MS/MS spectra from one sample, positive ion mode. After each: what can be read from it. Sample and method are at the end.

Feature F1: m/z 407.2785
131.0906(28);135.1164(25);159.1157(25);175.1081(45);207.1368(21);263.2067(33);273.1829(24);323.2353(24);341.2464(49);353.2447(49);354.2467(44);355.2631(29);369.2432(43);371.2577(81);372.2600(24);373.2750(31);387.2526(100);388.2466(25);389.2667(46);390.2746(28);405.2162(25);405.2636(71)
The ion is C24H39O5+. Retention 5.4 min.

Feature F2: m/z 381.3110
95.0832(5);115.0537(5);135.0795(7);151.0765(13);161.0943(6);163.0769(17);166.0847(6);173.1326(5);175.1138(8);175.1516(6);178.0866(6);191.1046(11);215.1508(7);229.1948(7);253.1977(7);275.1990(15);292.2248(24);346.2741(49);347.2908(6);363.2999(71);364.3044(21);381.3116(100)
Best ion formula, uncertain: C22H41N2O3+. This scan alone may not settle the call. Retention 5.4 min.

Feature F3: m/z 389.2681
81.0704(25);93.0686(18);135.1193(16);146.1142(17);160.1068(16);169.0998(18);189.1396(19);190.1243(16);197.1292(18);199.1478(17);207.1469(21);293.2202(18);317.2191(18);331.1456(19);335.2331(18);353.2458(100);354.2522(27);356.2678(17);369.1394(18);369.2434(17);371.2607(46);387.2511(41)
Likely formula C24H36O4 ([M+H]+, ion C24H37O4+). Retention 5.4 min.

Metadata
Species: Mus musculus
Mass spectrometer: maXis
Sample metadata: health: autism spectrum disorder model
Study: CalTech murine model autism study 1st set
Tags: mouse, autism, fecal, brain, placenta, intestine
